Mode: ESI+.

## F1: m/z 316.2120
102.0913 100% (C5H12NO+)
123.1168 19% (C9H15+)
316.2136 30% (C16H30NO5+ (precursor))
Interpretation: C16H30NO5+; most likely C16H29NO5 as [M+H]+. No structure assigned. A better scan would help confirm this. Estimated probability 0.83. Retention 2.0 min.

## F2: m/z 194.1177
58.0656 19% (C3H8N+)
135.0441 61% (C8H7O2+ (C3H9N lost))
194.1177 100% (C11H16NO2+ (precursor))
Interpretation: Ion formula probably C11H16NO2+. Estimated probability 0.66. Retention 2.1 min.
Ranked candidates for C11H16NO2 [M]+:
  (3-carboxyphenyl)methyl-trimethylazanium, C[N+](C)(C)Cc1cccc(C(=O)O)c1: 0.28
  (4-carboxyphenyl)methyl-trimethylazanium, C[N+](C)(C)Cc1ccc(C(=O)O)cc1: 0.05
  none of these: 0.67

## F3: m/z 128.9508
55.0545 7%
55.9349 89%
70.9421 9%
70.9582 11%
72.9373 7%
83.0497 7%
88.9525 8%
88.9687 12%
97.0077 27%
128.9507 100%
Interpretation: Reads as inorganic or metal-containing ion. Estimated probability 0.80. Retention 2.2 min.

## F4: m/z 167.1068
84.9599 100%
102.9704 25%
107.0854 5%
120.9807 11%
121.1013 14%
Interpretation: Ion formula probably C10H15O2+. Some main peaks are unassigned, so the spectrum may be mixed. Retention 2.4 min.

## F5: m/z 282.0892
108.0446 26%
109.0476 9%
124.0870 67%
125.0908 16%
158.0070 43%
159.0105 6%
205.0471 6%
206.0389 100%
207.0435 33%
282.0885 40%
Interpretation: By mass alone: 124.0870 C6H10N3+, 108.0446 C6H6NO+. No formula scored well. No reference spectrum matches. Retention 2.4 min.

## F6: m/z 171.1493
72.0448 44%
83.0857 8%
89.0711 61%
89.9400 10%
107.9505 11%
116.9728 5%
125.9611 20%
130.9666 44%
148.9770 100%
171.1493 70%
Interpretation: Ion formula probably C9H19N2O+. Some main peaks are unassigned, so the spectrum may be mixed. Retention 2.4 min.

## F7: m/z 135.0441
58.9006 2%
79.0544 12% (C6H7+ (C2O2 lost))
91.0545 4% (C7H7+ (CO2 lost))
107.0493 5% (C7H7O+ (CO lost))
135.0441 100% (C8H7O2+ (precursor))
Interpretation: C8H7O2+; most likely C8H6O2 as [M+H]+. No structure assigned. Estimated probability 0.82. Retention 2.4 min.
Ranked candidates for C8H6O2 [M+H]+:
  4H-1-benzofuran-7-one, O=C1C=CCc2ccoc21: 0.24
  5-methylidene-6H-cyclopenta[c]furan-4-one, C=C1Cc2cocc2C1=O: 0.09
  Phthalaldehyde, O=Cc1ccccc1C=O: 0.06
  7-oxabicyclo[4.2.0]octa-1,3,5-triene-2-carbaldehyde, O=Cc1cccc2c1CO2: 0.06
  none of these: 0.55

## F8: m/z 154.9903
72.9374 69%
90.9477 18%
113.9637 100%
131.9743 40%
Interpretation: Reads as inorganic or metal-containing ion. Estimated probability 0.80. Retention 2.4 min.

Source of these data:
Organism: Mus musculus
Mass spectrometer: Q Exactive
Study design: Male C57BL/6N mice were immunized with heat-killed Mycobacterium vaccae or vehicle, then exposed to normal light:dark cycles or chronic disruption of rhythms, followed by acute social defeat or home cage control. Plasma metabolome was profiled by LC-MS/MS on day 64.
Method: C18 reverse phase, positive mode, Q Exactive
Material: blood plasma
Strain: C57BL/6N
Project: ONR Primary - plasma
Repository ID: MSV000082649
